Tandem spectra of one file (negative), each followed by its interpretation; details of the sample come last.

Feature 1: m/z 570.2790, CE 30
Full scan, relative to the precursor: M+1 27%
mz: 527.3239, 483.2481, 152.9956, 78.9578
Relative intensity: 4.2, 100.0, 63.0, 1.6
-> Probably LPS 22:5, C28H46NO9P, as [M-H]-. Retention time: 222 s.
Peak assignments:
483.2481 C25H40O7P- (C3H5NO2 lost)
152.9956 C3H6O5P-

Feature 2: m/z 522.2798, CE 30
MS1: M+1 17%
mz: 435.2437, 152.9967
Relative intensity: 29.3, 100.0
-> [M-H]- of LPS 18:1, C24H46NO9P. Retention time: 224 s.
Peak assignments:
152.9967 C3H6O5P-

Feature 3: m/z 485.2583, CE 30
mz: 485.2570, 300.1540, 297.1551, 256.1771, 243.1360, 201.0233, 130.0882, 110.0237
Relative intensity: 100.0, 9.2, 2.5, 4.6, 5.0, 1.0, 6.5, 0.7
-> Tentative composition C22H37N4O8-. Retention time: 211 s.
Peak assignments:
485.2570 precursor
300.1540 C13H22N3O5-
130.0882 C6H12NO2-
110.0237 C5H4NO2-

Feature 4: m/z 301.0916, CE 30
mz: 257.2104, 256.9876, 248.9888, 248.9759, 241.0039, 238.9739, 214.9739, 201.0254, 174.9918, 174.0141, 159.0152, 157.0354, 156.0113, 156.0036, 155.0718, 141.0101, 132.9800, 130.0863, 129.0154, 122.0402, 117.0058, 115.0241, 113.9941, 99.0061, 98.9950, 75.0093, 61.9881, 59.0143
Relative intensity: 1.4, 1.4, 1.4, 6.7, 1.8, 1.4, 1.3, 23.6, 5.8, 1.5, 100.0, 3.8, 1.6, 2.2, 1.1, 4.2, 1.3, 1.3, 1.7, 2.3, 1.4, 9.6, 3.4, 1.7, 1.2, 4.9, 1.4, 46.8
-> Tentative composition C13H17O8-. A better scan would help confirm this. The spectrum may be mixed. Retention time: 216 s.
Peak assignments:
159.0152 C2H7O8-
75.0093 C2H3O3-
59.0143 C2H3O2-

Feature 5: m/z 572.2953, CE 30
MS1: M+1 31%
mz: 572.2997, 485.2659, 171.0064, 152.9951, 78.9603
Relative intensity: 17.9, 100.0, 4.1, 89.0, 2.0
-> A weak lead: LPS 22:4, C28H48NO9P, [M-H]-. Retention time: 219 s.
Peak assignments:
572.2997 precursor
485.2659 C25H42O7P- (C3H5NO2 lost)
152.9951 C3H6O5P-

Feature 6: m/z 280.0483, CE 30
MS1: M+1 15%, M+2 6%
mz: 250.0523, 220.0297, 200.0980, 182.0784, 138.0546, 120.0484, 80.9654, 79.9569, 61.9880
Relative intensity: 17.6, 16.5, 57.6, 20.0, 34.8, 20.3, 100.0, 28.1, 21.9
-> Tentative composition C9H14NO7S-. Retention time: 215 s.
Peak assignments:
220.0297 C7H10NO5S- (C2H4O2 lost)
138.0546 C7H8NO2-
120.0484 C4H10NOS-
80.9654 HO3S-

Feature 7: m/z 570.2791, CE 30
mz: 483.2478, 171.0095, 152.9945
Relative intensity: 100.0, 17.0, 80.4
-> A weak lead: LPS 22:5, C28H46NO9P, [M-H]-. Retention time: 221 s.
Peak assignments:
483.2478 C25H40O7P- (C3H5NO2 lost)
152.9945 C3H6O5P-

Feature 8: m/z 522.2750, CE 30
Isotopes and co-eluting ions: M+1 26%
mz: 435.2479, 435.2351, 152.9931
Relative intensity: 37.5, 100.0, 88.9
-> Ion formula C24H45NO9P-; adduct and structure open. Retention time: 222 s.

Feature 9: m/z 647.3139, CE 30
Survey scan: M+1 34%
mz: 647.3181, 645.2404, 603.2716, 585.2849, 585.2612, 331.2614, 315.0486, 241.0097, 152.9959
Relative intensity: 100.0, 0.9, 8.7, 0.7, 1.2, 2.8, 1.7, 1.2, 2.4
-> Ion formula C31H52O12P-; adduct and structure open. A better scan would help confirm this. Retention time: 222 s.

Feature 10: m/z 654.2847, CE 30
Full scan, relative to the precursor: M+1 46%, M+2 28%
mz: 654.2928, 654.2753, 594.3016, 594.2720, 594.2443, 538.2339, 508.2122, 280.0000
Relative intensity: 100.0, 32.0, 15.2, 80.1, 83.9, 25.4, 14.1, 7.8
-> Candidate ion formulas, none certain: C42H40NO6-, score 0.17. Retention time: 220 s.

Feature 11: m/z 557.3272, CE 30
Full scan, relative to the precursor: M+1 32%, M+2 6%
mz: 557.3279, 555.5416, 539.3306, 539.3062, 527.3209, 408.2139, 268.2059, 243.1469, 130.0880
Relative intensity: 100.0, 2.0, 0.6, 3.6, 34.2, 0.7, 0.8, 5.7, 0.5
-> Likely formula C25H46N6O8 ([M-H]-, ion C25H45N6O8-). A better scan would help confirm this. Retention time: 222 s.
Peak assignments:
557.3279 precursor
527.3209 C24H43N6O7- (CH2O lost)

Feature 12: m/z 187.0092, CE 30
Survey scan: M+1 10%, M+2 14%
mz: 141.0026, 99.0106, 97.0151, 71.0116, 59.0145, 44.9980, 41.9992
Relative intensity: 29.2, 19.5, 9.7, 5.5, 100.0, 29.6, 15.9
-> Mass differences fit CH2O2 to 141.0026. Low-mass fragments fit 59.0145 C2H3O2-. Retention time: 219 s.

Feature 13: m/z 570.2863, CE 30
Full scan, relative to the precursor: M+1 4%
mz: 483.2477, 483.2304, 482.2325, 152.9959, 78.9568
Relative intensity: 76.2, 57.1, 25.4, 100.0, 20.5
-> A weak lead: LPS 22:5, C28H46NO9P, [M-H]-. Retention time: 220 s.
Peak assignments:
483.2477 C25H40O7P- (C3H5NO2 lost)
482.2325 C24H37NO7P- (C4H8O2 lost)
152.9959 C3H6O5P-

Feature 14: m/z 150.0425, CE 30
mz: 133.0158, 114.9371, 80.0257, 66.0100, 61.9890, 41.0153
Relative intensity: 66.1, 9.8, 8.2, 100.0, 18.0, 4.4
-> Ion formula C5H4N5O-; adduct and structure open. A better scan would help confirm this. Retention time: 219 s.
Peak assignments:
80.0257 C3H2N3- (C2H2N2O lost)

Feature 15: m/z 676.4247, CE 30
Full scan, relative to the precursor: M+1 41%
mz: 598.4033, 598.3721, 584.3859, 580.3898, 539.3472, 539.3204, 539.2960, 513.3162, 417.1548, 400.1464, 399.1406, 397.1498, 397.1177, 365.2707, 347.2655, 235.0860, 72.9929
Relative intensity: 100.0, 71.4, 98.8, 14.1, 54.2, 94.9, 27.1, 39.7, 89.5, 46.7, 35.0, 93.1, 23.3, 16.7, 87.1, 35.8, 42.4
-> Candidate ion formulas, none certain: C34H63NO10P-, score 0.11. Low-mass fragments fit 72.9929 C2HO3-. Retention time: 211 s.

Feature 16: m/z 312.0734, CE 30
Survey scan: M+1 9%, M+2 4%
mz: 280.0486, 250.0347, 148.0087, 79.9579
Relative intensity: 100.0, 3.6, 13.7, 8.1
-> Likely formula C10H19NO8S ([M-H]-, ion C10H18NO8S-). A better scan would help confirm this. Retention time: 220 s.
Peak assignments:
280.0486 C9H14NO7S- (CH4O lost)
148.0087 C4H6NO3S-

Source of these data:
Source given for the study: Galaxea fascicularis, Clavularia inflata
Instrument: ABI Sciex 6600 TripleTOF
Preparation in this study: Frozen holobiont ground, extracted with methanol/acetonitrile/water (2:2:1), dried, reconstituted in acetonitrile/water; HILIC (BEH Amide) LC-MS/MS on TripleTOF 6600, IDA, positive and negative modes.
Time: 72 h
Treatment: heat stress (33 °C)
Method: HILIC, negative mode
Material: whole coral holobiont
Data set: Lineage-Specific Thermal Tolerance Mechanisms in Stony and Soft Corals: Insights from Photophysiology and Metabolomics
